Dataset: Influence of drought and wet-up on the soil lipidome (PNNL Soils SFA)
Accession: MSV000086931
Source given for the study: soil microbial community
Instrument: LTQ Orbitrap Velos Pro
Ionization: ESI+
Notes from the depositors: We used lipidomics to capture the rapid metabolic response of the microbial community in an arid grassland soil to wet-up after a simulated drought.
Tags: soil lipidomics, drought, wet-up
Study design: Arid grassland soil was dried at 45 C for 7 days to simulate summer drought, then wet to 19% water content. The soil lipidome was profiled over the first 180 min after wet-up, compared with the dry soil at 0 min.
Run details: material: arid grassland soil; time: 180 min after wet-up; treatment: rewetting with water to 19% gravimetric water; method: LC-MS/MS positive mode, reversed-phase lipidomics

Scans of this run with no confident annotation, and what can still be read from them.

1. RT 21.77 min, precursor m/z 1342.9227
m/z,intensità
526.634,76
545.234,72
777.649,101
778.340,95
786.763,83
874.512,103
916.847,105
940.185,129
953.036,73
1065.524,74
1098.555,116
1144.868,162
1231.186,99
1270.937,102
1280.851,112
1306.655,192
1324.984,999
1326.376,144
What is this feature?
Composition C84H130NO8P2+; not identified further. Another ion of the same compound would help confirm this.

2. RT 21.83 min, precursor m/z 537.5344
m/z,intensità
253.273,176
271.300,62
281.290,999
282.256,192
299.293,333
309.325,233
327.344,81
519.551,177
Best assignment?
Composition C34H69N2O2+; not identified further. This scan alone may not settle the call. Much of the strong signal is not assigned to this ion.

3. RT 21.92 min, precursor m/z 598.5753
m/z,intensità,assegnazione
280.299,213,C19H38N+
298.310,290,C19H40NO+
300.289,127,C18H38NO2+
562.555,104,C37H72NO2+ (2 H2O lost)
580.565,999,C37H74NO3+ (H2O lost)
Which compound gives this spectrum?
Tentatively the lipid Cer 37:0;O3 (C37H75NO4, [M+H]+).

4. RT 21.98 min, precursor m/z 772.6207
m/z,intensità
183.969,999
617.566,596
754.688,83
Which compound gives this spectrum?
Ion formula probably C44H87NO7P+. This scan alone may not settle the call. Much of the strong signal is not assigned to this ion.

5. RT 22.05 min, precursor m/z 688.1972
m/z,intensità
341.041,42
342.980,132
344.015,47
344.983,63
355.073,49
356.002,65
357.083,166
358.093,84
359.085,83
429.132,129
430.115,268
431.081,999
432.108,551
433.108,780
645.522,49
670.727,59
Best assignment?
Ranked ion formulas (unconfirmed): C34H35NNaO13+, score 0.11. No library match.

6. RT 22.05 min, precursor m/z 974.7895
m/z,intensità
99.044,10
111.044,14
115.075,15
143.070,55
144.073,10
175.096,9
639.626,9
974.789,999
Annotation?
By mass alone: 143.070 C7H11O3+, 115.075 C6H11O2+, 111.044 C6H7O2+. No confident formula. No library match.

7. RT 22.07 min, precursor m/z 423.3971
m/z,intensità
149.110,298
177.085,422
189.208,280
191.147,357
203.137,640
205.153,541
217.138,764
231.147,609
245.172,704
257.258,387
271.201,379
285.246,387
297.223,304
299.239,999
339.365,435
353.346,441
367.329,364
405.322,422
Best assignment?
Ion formula probably C31H51+. This scan alone may not settle the call. Much of the strong signal is not assigned to this ion.

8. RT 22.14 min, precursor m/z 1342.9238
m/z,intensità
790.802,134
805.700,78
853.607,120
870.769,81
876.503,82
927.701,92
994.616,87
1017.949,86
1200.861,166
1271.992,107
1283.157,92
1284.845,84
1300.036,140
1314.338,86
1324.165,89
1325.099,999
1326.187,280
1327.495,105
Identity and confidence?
Ion formula probably C84H130NO8P2+. Another ion of the same compound would help confirm this. Much of the strong signal is not assigned to this ion.

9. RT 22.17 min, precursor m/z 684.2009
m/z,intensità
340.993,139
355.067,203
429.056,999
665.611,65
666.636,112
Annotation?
Reads as siloxane background ion. This scan alone may not settle the call.

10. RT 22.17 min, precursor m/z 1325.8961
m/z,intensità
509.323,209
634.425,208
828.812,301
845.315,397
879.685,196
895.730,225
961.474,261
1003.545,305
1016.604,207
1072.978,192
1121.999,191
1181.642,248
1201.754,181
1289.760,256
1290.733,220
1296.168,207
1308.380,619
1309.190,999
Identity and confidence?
Ion formula probably C84H127O8P2+. Another ion of the same compound would help confirm this. Much of the strong signal is not assigned to this ion.

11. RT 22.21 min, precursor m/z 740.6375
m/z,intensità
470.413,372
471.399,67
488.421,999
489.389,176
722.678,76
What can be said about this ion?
Ion formula probably C44H86NO7+. This scan alone may not settle the call.

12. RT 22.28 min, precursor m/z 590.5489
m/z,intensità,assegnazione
96.080,47,C6H10N+
147.117,48,C11H15+
286.273,198,C17H36NO2+
287.273,175,C21H35+
304.299,999,C21H38N+
322.310,146,C21H40NO+
352.320,42,C22H42NO2+
382.331,48,C23H44NO3+
572.538,48,C38H70NO2+ (H2O lost)
590.549,55,C38H72NO3+ precursor
What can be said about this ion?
Likely the lipid Cer 38:3;O2 (C38H71NO3, [M+H]+).

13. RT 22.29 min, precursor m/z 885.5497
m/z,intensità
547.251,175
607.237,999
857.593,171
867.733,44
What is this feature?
Ion formula probably C55H73N4O6+. This scan alone may not settle the call. Much of the strong signal is not assigned to this ion.

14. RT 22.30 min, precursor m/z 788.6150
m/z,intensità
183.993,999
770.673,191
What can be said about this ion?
Ion formula probably C44H87NO8P+. This scan alone may not settle the call.

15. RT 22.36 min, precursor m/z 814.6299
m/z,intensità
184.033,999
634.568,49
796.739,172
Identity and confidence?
Ion formula probably C46H89NO8P+. This scan alone may not settle the call.

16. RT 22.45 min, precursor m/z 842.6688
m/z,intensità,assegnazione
602.571,90,C36H76NO5+
662.664,40,
680.632,999,C46H82NO2+
824.690,225,
Which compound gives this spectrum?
Likely formula C48H91NO10 ([M+H]+, ion C48H92NO10+). This scan alone may not settle the call.

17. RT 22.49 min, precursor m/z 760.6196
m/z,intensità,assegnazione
184.016,999,C7H7NO3P+
605.555,78,
619.669,68,
742.673,181,
What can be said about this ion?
Likely formula C43H86NO7P ([M+H]+, ion C43H87NO7P+). Likely class: Glycerophospholipids. This scan alone may not settle the call.

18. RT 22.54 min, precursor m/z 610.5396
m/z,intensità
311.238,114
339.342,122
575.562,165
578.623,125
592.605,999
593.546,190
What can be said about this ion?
Reads as inorganic or metal-containing ion.

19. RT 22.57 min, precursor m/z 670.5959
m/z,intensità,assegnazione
95.085,166,C7H11+
97.101,76,C7H13+
109.101,141,C8H13+
121.101,76,C9H13+
123.117,87,C9H15+
133.101,96,C10H13+
245.226,206,C18H29+
250.253,104,C17H32N+
262.252,934,C18H32N+
263.236,249,C18H31O+
280.263,977,C18H34NO+
298.273,499,C18H36NO2+
316.285,83,C18H38NO3+
336.325,85,C22H42NO+
338.268,120,C20H36NO3+
616.565,324,C40H74NO3+ (3 H2O lost)
634.575,629,C40H76NO4+ (2 H2O lost)
652.586,999,C40H78NO5+ (H2O lost)
What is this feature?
Tentatively the lipid Cer 40:1;O5 (C40H79NO6, [M+H]+).

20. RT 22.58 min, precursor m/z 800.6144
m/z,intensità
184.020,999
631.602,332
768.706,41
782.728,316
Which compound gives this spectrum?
Ion formula probably C45H87NO8P+.

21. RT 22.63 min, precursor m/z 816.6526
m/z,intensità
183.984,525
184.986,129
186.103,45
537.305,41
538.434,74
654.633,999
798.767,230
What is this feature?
Ion formula probably C46H90NO10+. This scan alone may not settle the call.

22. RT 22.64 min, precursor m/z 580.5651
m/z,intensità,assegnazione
256.263,146,C16H34NO+
306.315,151,C21H40N+
324.326,308,C21H42NO+
338.341,41,C22H44NO+
342.336,69,C21H44NO2+
544.545,69,C37H70NO+ (2 H2O lost)
562.555,999,C37H72NO2+ (H2O lost)
580.564,67,C37H74NO3+ precursor
Best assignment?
Tentatively the lipid Cer 37:1;O2 (C37H73NO3, [M+H]+).

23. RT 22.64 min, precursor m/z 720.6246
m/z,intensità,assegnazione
104.107,137,C5H14NO+
115.086,11,
164.093,89,
165.097,19,
184.073,174,C5H15NO4P+
720.628,999,C41H87NO6P+ precursor
Annotation?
Tentatively the lipid LPC O-33:0 (C41H86NO6P, [M+H]+).

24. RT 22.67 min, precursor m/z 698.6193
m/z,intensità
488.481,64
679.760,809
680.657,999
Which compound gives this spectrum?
Reads as inorganic or metal-containing ion. This scan alone may not settle the call.

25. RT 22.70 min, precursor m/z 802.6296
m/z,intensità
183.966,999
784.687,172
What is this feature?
Ion formula probably C45H89NO8P+. This scan alone may not settle the call. Much of the strong signal is not assigned to this ion.
